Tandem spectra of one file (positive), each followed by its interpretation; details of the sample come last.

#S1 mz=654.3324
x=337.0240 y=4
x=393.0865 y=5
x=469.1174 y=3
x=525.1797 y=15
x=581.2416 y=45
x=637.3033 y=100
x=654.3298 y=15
Neutral losses: NH3 to 637.3033. Assigned ions: 637.3033 C33H51O8P2+, 581.2416 C29H43O8P2+, 525.1797 C25H35O8P2+. Tentatively CC(C)(C)c1ccc(OP2(=O)OCC3(CO2)COP(=O)(Oc2ccc(C(C)(C)C)cc2C(C)(C)C)OC3)c(C(C)(C)C)c1 (C33H50O8P2, [M+NH4]+). Estimated probability 0.63. Eluted at 2.6 min.
Ranked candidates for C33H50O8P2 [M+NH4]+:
  CC(C)(C)c1ccc(OP2(=O)OCC3(CO2)COP(=O)(Oc2ccc(C(C)(C)C)cc2C(C)(C)C)OC3)c(C(C)(C)C)c1 (0.63)
  other (0.37)

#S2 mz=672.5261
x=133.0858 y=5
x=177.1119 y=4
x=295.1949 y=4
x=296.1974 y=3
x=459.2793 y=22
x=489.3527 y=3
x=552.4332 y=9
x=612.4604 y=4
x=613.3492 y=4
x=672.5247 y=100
Fragment formulas: 459.2793 C20H43O11+, 177.1119 C8H17O4+, 133.0858 C6H13O3+. Likely formula C34H70O11 ([M+NH4]+, ion C34H74NO11+). Likely class: Organooxygen compounds. Estimated probability 0.86. Eluted at 2.3 min.
Ranked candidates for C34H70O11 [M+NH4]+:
  CCCCCCCCCCCCCCOCCOCCOCCOCCOCCOCCOCCOCCOCCOCCO (0.35)
  CCCCCCCCCCCCC(C)OCCOCCOCCOCCOCCOCCOCCOCCOCCOCCO (in silico) (0.05)
  other (0.60)

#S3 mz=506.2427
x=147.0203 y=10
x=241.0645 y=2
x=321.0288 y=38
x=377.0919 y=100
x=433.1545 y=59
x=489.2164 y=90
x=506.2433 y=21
Neutral losses: NH3 to 489.2164. Fragments: 489.2164 C23H39O7P2+, 433.1545 C19H31O7P2+, 377.0919 C15H23O7P2+, 321.0288 C11H15O7P2+. Likely formula C23H38O7P2 ([M+NH4]+, ion C23H42NO7P2+). Estimated probability 0.81. Eluted at 2.2 min.
Ranked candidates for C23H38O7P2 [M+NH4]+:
  CC(C)(C)c1cc(C(C)(C)C)c(OP2OCC3(CO2)COP(=O)(O)OC3)c(C(C)(C)C)c1 (in silico) (0.18)
  other (0.82)

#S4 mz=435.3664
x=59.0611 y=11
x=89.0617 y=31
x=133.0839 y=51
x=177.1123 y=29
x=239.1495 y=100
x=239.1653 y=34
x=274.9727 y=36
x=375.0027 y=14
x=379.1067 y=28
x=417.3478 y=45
Best ion formula, uncertain: C24H51O6+. A better scan would help confirm this. Eluted at 2.6 min.

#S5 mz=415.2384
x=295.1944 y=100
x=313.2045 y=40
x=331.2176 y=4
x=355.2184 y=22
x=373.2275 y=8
Neutral losses: C2H4O2 to 355.2184. Ranked ion formulas (unconfirmed): C27H31N2O2+ (92% of fragment height); C18H41O6P2+ (96% of fragment height). Top candidate: [M+H]+ of C27H30N2O2. If C27H31N2O2+: main product ions: 373.2275 C25H29N2O+, 355.2184 C25H27N2+. Eluted at 2.2 min.

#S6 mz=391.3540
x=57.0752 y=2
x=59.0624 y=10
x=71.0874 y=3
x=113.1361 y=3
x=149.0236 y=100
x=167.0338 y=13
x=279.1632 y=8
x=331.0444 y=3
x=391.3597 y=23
Best ion formula, uncertain: C21H47N2O4+. This ion alone may not settle the call. Eluted at 2.3 min.

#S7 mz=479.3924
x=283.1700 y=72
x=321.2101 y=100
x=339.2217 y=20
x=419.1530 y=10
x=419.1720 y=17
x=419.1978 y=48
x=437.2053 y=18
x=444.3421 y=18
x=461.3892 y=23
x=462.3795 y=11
Best ion formula, uncertain: C26H55O7+. This ion alone may not settle the call. Eluted at 2.5 min.

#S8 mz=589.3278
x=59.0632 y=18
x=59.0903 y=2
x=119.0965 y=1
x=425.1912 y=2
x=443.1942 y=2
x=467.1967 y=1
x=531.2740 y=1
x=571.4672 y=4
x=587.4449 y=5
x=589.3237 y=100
Best ion formula, uncertain: C35H45N2O6+. This ion alone may not settle the call. Eluted at 2.7 min.

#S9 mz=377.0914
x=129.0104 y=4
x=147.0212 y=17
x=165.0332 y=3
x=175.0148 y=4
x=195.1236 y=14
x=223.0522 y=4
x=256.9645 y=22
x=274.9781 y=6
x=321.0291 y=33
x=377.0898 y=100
Probably not a sample metabolite as such: iron adduct ion, FeC17H23NO5+. Estimated probability 0.82. Eluted at 2.2 min.

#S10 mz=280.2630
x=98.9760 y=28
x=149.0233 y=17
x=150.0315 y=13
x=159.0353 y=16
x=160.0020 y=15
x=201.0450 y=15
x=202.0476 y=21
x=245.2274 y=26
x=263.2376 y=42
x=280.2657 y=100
Neutral losses: NH3 to 263.2376. Fragment formulas: 263.2376 C18H31O+, 245.2274 C18H29+. Ion formula C18H34NO+; adduct and structure open. Some main peaks are unassigned, so the spectrum may be mixed. Eluted at 2.2 min.

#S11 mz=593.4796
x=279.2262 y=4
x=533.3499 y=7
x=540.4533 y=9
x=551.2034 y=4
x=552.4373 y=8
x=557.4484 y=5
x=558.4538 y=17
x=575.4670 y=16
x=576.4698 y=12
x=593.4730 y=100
Neutral losses: H2O to 575.4670. Eluted at 2.2 min.

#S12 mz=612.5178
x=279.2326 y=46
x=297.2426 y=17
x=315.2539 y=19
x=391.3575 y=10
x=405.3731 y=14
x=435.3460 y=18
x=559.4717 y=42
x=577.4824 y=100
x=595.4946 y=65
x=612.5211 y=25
Neutral losses: H2O + NH3 to 577.4824. Main product ions: 595.4946 C36H67O6+, 577.4824 C36H65O5+, 559.4717 C36H63O4+, 279.2326 C18H31O2+. Likely formula C36H66O6 ([M+NH4]+, ion C36H70NO6+). Estimated probability 0.86. Eluted at 2.5 min.

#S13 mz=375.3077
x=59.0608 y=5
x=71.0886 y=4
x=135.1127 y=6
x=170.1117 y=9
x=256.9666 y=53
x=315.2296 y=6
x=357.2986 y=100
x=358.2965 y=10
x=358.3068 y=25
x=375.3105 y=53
Neutral losses: H2O to 357.2986. By mass alone: 135.1127 C5H15N2O2+, 59.0608 C2H7N2+. Eluted at 2.6 min.

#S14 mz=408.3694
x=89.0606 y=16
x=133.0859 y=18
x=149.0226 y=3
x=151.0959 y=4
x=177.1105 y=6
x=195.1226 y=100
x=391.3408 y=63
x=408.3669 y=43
Peaks explained: 391.3408 C22H47O5+, 195.1226 C8H19O5+. Tentatively 2-[2-[2-(2-tetradecoxyethoxy)ethoxy]ethoxy]ethanol, CCCCCCCCCCCCCCOCCOCCOCCOCCO or a related isomer (C22H46O5, [M+NH4]+). Estimated probability 0.51. Eluted at 2.7 min.
Ranked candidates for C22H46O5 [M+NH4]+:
  2-[2-[2-(2-tetradecoxyethoxy)ethoxy]ethoxy]ethanol, CCCCCCCCCCCCCCOCCOCCOCCOCCO (0.51)
  other (0.49)

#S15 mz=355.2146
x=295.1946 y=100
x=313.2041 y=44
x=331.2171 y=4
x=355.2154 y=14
Neutral losses: C2H2O to 313.2041, C2H4O2 to 295.1946. Eluted at 2.3 min.

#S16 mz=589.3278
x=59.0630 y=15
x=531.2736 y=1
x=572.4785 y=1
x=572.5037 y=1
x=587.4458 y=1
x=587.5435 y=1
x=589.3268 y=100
Best ion formula, uncertain: C35H45N2O6+. This ion alone may not settle the call. Eluted at 2.3 min.

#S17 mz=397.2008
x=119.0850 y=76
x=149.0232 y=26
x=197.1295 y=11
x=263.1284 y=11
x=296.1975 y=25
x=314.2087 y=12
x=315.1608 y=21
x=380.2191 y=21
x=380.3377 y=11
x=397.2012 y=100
Likely formula C24H28O5 ([M+H]+, ion C24H29O5+). A better scan would help confirm this. Estimated probability 0.79. Eluted at 2.2 min.
Ranked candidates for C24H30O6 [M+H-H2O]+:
  Dimethyldibenzylidene sorbitol, Cc1ccc(C2OC3COC(c4ccc(C)c(C)c4)OC3C(C(O)CO)O2)cc1C (0.17)
  Cc1ccc(C)c(C2OC3COC(c4cc(C)ccc4C)OC3C(C(O)CO)O2)c1 (0.04)
  other (0.79)

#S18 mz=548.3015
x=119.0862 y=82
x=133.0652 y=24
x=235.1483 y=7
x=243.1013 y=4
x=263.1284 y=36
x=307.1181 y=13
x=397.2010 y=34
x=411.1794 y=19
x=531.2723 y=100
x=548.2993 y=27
Main product ions: 531.2723 C33H39O6+, 411.1794 C24H27O6+, 397.2010 C24H29O5+, 263.1284 C15H19O4+, 133.0652 C9H9O+, 119.0862 C9H11+. Likely formula C33H38O6 ([M+NH4]+, ion C33H42NO6+). Estimated probability 0.89. Eluted at 2.2 min.

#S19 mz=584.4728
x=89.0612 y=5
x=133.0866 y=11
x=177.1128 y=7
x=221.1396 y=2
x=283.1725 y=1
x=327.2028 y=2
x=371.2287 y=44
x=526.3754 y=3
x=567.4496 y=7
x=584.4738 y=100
Main product ions: 371.2287 C16H35O9+, 133.0866 C6H13O3+. Tentatively CCCCCCCCCCCCCCOCCOCCOCCOCCOCCOCCOCCOCCO or a related isomer (C30H62O9, [M+NH4]+). Estimated probability 0.51. Eluted at 2.3 min.
Ranked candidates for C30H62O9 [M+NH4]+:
  CCCCCCCCCCCCCCOCCOCCOCCOCCOCCOCCOCCOCCO (0.39)
  CCCCCCCCCCCCC(C)OCCOCCOCCOCCOCCOCCOCCOCCO (in silico) (0.05)
  other (0.56)

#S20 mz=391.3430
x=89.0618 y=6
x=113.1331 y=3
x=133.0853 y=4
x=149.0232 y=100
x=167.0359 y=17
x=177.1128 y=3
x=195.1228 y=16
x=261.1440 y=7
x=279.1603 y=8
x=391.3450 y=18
Ion formula C22H47O5+; adduct and structure open. This ion alone may not settle the call. Eluted at 2.6 min.

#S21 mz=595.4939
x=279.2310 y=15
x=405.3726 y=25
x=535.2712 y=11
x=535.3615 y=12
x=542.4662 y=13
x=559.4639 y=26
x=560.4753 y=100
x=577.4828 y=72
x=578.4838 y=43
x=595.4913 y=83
Neutral losses: H2O to 577.4828. Ion formula C36H67O6+; adduct and structure open. A better scan would help confirm this. Eluted at 2.6 min.

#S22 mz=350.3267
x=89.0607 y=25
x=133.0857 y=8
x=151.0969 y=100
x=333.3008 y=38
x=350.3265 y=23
Neutral losses: NH3 to 333.3008. Peaks explained: 333.3008 C19H41O4+, 151.0969 C6H15O4+. Tentatively 2-[2-(2-tridecoxyethoxy)ethoxy]ethanol, CCCCCCCCCCCCCOCCOCCOCCO or a related isomer (C19H40O4, [M+NH4]+). Likely class: Organooxygen compounds. Estimated probability 0.51. Eluted at 2.4 min.
Ranked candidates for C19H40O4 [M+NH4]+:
  2-[2-(2-tridecoxyethoxy)ethoxy]ethanol, CCCCCCCCCCCCCOCCOCCOCCO (0.51)
  other (0.49)

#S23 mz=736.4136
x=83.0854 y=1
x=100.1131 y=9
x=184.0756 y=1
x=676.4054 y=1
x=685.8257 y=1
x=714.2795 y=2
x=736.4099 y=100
By mass alone: 100.1131 C6H14N+, 83.0854 C6H11+. Ranked ion formulas (unconfirmed): C35H62NO15+ (71% of fragment height). Eluted at 2.7 min.

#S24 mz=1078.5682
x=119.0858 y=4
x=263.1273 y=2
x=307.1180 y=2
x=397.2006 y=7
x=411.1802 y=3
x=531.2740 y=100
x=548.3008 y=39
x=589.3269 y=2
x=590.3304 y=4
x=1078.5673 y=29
Best ion formula, uncertain: C66H80NO12+. This ion alone may not settle the call. Some main peaks are unassigned, so the spectrum may be mixed. Eluted at 2.2 min.

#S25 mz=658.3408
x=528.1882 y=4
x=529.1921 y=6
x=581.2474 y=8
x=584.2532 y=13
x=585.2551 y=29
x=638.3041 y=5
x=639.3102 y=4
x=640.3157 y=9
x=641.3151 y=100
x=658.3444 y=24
Neutral losses: NH3 to 641.3151. Eluted at 2.7 min.

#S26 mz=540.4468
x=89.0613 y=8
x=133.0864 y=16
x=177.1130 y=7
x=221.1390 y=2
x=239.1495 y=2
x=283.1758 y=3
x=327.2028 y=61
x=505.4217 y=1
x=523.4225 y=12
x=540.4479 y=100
Neutral losses: NH3 to 523.4225. Main product ions: 523.4225 C28H59O8+, 327.2028 C14H31O8+, 283.1758 C12H27O7+. Likely formula C28H58O8 ([M+NH4]+, ion C28H62NO8+). Estimated probability 0.87. Eluted at 2.4 min.
Ranked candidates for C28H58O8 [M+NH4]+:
  CCCCCCCCCCCCCCOCCOCCOCCOCCOCCOCCOCCO (0.26)
  CCCCCCCCCCCCC(C)OCCOCCOCCOCCOCCOCCOCCO (in silico) (0.06)
  other (0.68)

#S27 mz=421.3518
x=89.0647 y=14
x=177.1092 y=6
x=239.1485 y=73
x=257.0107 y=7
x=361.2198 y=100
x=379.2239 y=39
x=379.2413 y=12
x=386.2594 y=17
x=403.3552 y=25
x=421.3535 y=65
Best ion formula, uncertain: C23H49O6+. A better scan would help confirm this. Eluted at 2.2 min.

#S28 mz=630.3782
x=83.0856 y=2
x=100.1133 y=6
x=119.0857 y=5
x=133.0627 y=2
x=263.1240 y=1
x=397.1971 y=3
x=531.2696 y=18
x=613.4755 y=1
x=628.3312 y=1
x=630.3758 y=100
By mass alone: 119.0857 C9H11+, 83.0856 C6H11+. Eluted at 2.2 min.

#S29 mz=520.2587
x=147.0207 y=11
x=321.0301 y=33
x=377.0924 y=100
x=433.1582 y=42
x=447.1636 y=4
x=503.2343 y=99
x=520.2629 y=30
Neutral losses: NH3 to 503.2343. Ranked ion formulas (unconfirmed): C30H35FN3O4+ (86% of fragment height). Eluted at 2.6 min.

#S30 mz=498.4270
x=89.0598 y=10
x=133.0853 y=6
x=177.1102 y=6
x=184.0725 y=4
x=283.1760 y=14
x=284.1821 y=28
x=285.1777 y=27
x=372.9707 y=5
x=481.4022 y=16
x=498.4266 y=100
Neutral losses: NH3 to 481.4022. Best ion formula, uncertain: C26H58NO7+. What was isolated is the M+2 isotope of that ion. Eluted at 2.6 min.

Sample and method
This injection: method: reversed phase LC-QTOF; run type: pooled QC
Dataset: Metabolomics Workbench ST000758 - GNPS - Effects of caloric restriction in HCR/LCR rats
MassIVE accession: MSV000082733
